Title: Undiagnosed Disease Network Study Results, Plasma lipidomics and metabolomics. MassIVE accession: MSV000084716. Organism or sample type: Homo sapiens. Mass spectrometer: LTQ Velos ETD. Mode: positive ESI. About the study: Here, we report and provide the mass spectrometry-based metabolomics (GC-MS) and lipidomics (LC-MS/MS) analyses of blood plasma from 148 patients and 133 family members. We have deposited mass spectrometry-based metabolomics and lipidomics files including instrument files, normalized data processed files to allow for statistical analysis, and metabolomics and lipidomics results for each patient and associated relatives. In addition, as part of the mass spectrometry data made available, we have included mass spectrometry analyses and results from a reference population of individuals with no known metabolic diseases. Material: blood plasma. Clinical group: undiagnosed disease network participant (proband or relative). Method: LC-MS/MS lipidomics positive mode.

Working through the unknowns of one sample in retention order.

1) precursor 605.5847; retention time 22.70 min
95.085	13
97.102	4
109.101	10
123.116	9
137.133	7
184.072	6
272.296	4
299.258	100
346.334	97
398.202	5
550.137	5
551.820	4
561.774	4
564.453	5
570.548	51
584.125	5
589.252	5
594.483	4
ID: Mass differences fit H2O + NH3 to 570.548. Small ions: 137.133 C10H17+, 123.116 C9H15+, 109.101 C8H13+, 95.085 C7H11+. No formula scored well. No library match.

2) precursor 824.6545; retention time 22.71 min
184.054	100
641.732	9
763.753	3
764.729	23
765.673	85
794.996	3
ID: Best ion formula, uncertain: C48H91NO7P+. A better scan would help confirm this. Much of the strong signal is not assigned to this ion.

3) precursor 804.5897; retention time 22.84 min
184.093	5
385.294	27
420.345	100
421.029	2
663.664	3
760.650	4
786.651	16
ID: Composition C47H83NO7P+; not identified further. A better scan would help confirm this.

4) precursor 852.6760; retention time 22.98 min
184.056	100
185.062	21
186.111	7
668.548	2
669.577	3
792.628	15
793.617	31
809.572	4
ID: Best ion formula, uncertain: C50H93NO7P+. What was isolated is the M+2 isotope of that ion.

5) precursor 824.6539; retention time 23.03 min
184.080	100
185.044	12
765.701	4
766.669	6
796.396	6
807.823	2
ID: Composition C48H91NO7P+; not identified further. A better scan would help confirm this.

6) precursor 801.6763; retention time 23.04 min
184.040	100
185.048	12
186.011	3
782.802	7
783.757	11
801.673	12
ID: Tentatively the lipid SM 41:2;O2 (C46H91N2O6P, [M+H]+). What was isolated is the M+2 isotope of that ion.

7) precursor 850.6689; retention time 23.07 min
184.060	100	C8H10NO4+
790.610	10	C47H85NO6P+ loss of C3H8O
791.680	8
ID: Tentatively the lipid PC 42:3 (C50H94NO8P, [M+H-H2O]+). A better scan would help confirm this.

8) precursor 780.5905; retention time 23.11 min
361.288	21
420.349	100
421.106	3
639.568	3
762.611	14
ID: Best ion formula, uncertain: C45H83NO7P+. A better scan would help confirm this.

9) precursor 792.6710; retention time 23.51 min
252.269	12	C17H34N+
264.269	100	C18H34N+
265.272	3
282.280	12	C18H36NO+
612.609	2
614.624	4	C42H80NO+ loss of C6H10O6
630.620	2
ID: Likely the lipid HexCer 42:2;O2 (C48H91NO8, [M+H-H2O]+).

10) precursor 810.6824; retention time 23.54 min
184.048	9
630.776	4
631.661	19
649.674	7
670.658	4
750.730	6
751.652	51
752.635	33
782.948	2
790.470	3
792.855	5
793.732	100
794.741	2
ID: Best ion formula, uncertain: C48H92NO8+.

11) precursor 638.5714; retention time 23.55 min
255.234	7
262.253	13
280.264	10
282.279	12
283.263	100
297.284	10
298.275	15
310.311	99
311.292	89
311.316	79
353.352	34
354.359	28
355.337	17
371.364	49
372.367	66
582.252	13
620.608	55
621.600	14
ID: Composition C39H76NO5+; not identified further.

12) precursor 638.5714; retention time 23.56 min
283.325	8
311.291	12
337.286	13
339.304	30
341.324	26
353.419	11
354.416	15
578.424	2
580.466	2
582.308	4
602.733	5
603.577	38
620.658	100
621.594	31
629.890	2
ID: Best ion formula, uncertain: C39H76NO5+. Much of the strong signal is not assigned to this ion.

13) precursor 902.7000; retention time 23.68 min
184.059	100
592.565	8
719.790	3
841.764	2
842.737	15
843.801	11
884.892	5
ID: Best ion formula, uncertain: C54H97NO7P+. A better scan would help confirm this.

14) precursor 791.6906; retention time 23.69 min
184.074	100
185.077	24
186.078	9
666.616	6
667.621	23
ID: Tentatively the lipid SM 40:0;O2 (C45H93N2O6P, [M+H]+). What was isolated is the M+2 isotope of that ion.

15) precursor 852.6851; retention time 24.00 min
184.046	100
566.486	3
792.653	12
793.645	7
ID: Best ion formula, uncertain: C50H95NO7P+. A better scan would help confirm this.

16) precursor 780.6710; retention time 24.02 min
250.294	3
264.281	47
588.632	4
600.647	100	C42H82N+ loss of C5H8O7
602.633	15
618.647	28
737.607	5
ID: Tentatively the lipid HexCer 41:1;O2 (C47H91NO8, [M+H-H2O]+). A better scan would help confirm this.

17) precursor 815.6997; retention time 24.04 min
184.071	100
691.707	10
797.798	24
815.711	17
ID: Composition C47H96N2O6P+; not identified further.

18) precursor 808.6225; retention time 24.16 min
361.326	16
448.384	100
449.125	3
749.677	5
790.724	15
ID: Composition C47H87NO7P+; not identified further. A better scan would help confirm this.

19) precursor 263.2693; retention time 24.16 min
104.992	5
132.138	100	C7H18NO+ loss of C7H17NO
ID: Best ion formula, uncertain: C14H35N2O2+.

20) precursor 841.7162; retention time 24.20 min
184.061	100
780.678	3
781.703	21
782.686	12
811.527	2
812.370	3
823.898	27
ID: Best ion formula, uncertain: C49H98N2O6P+. A better scan would help confirm this.

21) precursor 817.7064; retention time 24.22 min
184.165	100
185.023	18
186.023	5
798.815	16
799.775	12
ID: Best ion formula, uncertain: C47H96N2O6P+. What was isolated is the M+2 isotope of that ion.

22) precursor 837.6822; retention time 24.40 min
146.982	10	C2H5NaO4P+
614.624	2
632.635	2
654.617	100
778.609	44	C44H86NNaO6P+ loss of C3H9N
837.686	7	precursor
ID: Likely the lipid SM 42:1;O2 (C47H95N2O6P, [M+Na]+).

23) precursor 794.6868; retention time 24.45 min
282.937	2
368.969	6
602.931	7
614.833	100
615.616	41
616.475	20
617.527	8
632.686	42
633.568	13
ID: Composition C48H92NO7+; not identified further. A better scan would help confirm this. Much of the strong signal is not assigned to this ion.

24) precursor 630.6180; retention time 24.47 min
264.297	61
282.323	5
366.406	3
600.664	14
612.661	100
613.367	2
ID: Composition C42H80NO2+; not identified further. A better scan would help confirm this. Much of the strong signal is not assigned to this ion.

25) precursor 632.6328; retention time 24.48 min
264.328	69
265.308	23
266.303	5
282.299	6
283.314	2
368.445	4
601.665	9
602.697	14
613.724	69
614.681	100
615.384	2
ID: Composition C42H82NO2+; not identified further. A better scan would help confirm this. Much of the strong signal is not assigned to this ion.
